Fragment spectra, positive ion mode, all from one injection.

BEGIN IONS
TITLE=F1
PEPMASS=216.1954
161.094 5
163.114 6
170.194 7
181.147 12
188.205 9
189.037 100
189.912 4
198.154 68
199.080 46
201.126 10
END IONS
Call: Ion formula probably C12H26NO2+. Some main peaks are unassigned, so the spectrum may be mixed. Retention time: 6.2 min.

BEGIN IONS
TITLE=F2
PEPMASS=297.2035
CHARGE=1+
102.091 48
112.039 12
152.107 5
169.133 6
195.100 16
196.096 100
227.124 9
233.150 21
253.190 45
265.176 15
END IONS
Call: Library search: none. Formula: undetermined. Precursor loses CH4O to 265.176. Retention time: 6.2 min.

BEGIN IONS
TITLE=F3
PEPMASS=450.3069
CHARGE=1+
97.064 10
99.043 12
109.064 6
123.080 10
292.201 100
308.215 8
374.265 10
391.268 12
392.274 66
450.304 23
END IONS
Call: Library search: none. Formula: undetermined. Retention time: 6.3 min.

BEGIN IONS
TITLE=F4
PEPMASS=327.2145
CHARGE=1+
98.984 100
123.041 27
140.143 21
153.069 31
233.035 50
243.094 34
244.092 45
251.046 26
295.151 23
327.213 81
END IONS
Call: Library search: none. Formula: undetermined. Small ions: 140.143 C9H18N+. Retention time: 6.4 min.

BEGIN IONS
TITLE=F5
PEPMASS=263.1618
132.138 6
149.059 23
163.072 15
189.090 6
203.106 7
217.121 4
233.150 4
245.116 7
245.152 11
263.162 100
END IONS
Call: Ion formula probably C16H23O3+. Retention time: 6.4 min.
Peaks:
- 149.059: C9H9O2+
- 189.090: C12H13O2+ (loss of C4H10O)
- 203.106: C13H15O2+ (loss of C3H8O)
- 217.121: C14H17O2+ (loss of C2H6O)
- 245.152: C16H21O2+ (loss of H2O)
- 263.162: C16H23O3+ precursor

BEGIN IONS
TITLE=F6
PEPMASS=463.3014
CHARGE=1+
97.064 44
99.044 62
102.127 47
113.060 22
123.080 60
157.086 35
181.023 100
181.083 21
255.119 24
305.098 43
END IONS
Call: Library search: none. Formula: undetermined. Small ions: 102.127 C6H16N+. Retention time: 6.5 min.

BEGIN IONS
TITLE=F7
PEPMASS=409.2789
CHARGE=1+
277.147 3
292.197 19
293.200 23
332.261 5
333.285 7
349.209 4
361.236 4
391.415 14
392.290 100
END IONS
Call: Ion formula probably C21H37N4O4+. Another ion of the same compound would help confirm this. Some main peaks are unassigned, so the spectrum may be mixed. Retention time: 6.6 min.

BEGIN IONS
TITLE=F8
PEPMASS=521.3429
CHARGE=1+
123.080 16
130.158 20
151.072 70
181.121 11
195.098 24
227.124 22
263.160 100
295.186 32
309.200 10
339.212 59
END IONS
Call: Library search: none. Ranked ion formulas (unconfirmed): C25H49N2O9+ (94% of fragment height). Small ions: 130.158 C8H20N+. Retention time: 6.6 min.

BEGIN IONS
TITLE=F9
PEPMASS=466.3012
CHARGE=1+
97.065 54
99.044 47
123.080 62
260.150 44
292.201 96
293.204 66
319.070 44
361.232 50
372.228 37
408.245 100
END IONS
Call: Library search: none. Formula: undetermined. Retention time: 6.7 min.

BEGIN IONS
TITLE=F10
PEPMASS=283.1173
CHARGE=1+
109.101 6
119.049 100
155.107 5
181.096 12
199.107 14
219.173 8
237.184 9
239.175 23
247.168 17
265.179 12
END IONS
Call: Ion C14H19O6+, likely [M+H]+ of C14H18O6; structure open. Retention time: 6.7 min.
Peaks:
- 109.101: C8H13+
- 119.049: C8H7O+
- 155.107: C9H15O2+

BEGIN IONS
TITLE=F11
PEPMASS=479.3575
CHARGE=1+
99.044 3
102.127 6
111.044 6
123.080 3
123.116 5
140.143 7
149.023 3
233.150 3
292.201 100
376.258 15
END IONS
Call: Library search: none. Ranked ion formulas (unconfirmed): C26H47N4O4+ (93% of fragment height). Small ions: 140.143 C9H18N+, 123.116 C9H15+, 102.127 C6H16N+. Retention time: 6.9 min.

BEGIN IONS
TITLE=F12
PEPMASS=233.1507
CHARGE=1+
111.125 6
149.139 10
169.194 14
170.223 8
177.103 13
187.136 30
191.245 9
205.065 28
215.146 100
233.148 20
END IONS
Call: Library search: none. Formula: undetermined. Retention time: 7.1 min.

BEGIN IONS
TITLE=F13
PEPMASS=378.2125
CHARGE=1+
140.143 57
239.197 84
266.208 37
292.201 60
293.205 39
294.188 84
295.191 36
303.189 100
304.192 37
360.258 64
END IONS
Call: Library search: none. Formula: undetermined. Small ions: 140.143 C9H18N+. Retention time: 7.2 min.

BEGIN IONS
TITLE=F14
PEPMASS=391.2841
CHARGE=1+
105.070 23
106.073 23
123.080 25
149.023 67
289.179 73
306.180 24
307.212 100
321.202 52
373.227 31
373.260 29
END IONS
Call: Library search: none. Formula: undetermined. Small ions: 105.070 C8H9+. Retention time: 7.2 min.

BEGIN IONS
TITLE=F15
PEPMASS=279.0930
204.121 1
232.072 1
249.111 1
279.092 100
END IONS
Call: Ion formula probably C18H16OP+. This scan alone may not settle the call. Retention time: 7.3 min.

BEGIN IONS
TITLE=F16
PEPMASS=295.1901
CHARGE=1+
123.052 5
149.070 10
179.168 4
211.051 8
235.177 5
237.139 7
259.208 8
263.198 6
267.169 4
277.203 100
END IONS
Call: Ion formula C17H27O4+; adduct and structure open. This scan alone may not settle the call. Some main peaks are unassigned, so the spectrum may be mixed. Retention time: 7.3 min.

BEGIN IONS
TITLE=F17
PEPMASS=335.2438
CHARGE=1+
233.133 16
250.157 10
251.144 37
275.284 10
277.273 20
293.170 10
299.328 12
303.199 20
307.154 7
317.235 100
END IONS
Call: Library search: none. Ranked ion formulas (unconfirmed): C16H36N2O3P+ (30% of fragment height). Retention time: 7.3 min.

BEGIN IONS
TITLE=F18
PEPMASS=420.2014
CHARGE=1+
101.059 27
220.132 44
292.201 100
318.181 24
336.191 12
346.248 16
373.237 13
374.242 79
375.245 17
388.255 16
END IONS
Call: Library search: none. Formula: undetermined. Retention time: 7.4 min.

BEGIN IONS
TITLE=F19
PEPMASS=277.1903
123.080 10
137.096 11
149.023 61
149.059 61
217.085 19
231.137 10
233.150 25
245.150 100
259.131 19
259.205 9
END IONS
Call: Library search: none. Formula: undetermined. Retention time: 7.6 min.

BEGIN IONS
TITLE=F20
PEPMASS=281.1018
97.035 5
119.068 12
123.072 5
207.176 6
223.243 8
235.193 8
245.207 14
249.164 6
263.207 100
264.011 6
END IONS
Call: Ion formula C14H17O6+; adduct and structure open. This scan alone may not settle the call. Some main peaks are unassigned, so the spectrum may be mixed. Retention time: 7.7 min.

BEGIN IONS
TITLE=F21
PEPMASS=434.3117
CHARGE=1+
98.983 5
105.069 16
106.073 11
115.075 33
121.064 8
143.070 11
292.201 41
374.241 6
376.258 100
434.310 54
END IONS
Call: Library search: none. Formula: undetermined. Small ions: 105.069 C8H9+. Retention time: 7.7 min.

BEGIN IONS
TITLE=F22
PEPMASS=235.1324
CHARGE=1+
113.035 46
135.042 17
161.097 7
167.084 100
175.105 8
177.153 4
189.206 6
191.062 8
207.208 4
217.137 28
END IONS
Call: Ion C14H19O3+, likely [M+H]+ of C14H18O3; structure open. Retention time: 7.8 min.
Peaks:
- 161.097: C11H13O+ (loss of C3H6O2)
- 167.084: C13H11+ (loss of CH8O3)
Structure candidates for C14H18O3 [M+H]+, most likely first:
- 19% Stiripentol, CC(C)(C)C(O)C=Cc1ccc2c(c1)OCO2
- 3% 2-[1-(methoxymethyl)cyclopentyl]benzoic acid, COCC1(c2ccccc2C(=O)O)CCCC1
- 3% 2-(1-methoxycyclohexyl)benzoic acid, COC1(c2ccccc2C(=O)O)CCCCC1
- 75% not listed

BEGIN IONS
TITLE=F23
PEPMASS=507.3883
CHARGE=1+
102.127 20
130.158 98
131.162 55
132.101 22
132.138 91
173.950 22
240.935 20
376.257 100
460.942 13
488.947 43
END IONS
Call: Ion formula probably C28H51N4O4+. This scan alone may not settle the call. Retention time: 8.4 min.
Peaks:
- 102.127: C6H16N+
- 130.158: C8H20N+
- 132.101: C6H14NO2+
- 132.138: C7H18NO+
- 376.257: C21H34N3O3+

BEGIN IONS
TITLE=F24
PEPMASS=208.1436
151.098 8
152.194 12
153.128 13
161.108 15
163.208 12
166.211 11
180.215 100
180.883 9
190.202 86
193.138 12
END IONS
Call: Ion formula C11H18N3O+; adduct and structure open. This scan alone may not settle the call. Retention time: 8.7 min.

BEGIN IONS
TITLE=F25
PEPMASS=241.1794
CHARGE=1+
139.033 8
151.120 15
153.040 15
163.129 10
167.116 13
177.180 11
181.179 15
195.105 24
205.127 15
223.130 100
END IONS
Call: Ion formula C14H25O3+; adduct and structure open. This scan alone may not settle the call. Some main peaks are unassigned, so the spectrum may be mixed. Retention time: 9.2 min.

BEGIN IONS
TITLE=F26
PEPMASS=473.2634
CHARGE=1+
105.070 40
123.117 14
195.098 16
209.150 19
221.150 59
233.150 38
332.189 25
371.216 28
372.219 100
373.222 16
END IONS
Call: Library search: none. Formula: undetermined. Small ions: 123.117 C9H15+, 105.070 C8H9+. Retention time: 9.3 min.

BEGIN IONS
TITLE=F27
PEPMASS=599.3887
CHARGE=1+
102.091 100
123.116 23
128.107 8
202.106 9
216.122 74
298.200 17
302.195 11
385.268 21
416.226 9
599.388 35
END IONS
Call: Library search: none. Ranked ion formulas (unconfirmed): C31H55N2O9+ (100% of fragment height). Small ions: 123.116 C9H15+. Retention time: 9.4 min.

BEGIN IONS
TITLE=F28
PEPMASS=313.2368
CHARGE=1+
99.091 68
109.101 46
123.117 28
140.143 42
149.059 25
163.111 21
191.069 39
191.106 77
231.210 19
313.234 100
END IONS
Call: Ion formula probably C18H33O4+. This spectrum alone may not be enough to confirm it. Retention time: 9.5 min.

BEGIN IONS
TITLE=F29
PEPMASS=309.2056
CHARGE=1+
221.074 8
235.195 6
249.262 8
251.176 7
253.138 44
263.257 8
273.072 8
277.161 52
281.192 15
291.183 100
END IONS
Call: Ion formula C18H29O4+; adduct and structure open. This scan alone may not settle the call. Some main peaks are unassigned, so the spectrum may be mixed. Retention time: 9.6 min.

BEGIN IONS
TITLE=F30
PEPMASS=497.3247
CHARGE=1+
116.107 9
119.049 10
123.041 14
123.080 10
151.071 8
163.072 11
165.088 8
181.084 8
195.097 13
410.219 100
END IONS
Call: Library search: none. Formula: undetermined. Retention time: 9.6 min.

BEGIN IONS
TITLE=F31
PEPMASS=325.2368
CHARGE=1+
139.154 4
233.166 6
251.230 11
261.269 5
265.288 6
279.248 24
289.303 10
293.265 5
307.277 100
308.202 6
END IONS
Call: Ion formula C19H33O4+; adduct and structure open. This scan alone may not settle the call. Some main peaks are unassigned, so the spectrum may be mixed. Retention time: 9.8 min.

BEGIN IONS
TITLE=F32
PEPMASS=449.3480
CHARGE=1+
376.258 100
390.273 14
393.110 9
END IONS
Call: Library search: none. Ranked ion formulas (unconfirmed): C25H45N4O3+ (71% of fragment height). Precursor loses C3H9N to 390.273. Retention time: 10.0 min.

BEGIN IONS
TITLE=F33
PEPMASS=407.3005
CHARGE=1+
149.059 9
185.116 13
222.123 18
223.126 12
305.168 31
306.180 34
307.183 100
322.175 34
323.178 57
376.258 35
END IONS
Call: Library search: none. Formula: undetermined. Precursor loses CH5N to 376.258. Retention time: 10.1 min.

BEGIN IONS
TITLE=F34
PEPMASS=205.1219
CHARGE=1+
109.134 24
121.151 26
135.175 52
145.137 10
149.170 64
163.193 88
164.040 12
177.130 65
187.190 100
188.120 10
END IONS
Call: Ion formula C13H17O2+; adduct and structure open. This scan alone may not settle the call. Some main peaks are unassigned, so the spectrum may be mixed. Retention time: 10.2 min.

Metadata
Organism or sample type: Homo sapiens
Acquired on: LTQ Orbitrap Velos
Method: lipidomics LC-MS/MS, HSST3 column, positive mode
Treatment: mock infection (control)
Time: 0 h
Material: primary lung fibroblasts
Dataset: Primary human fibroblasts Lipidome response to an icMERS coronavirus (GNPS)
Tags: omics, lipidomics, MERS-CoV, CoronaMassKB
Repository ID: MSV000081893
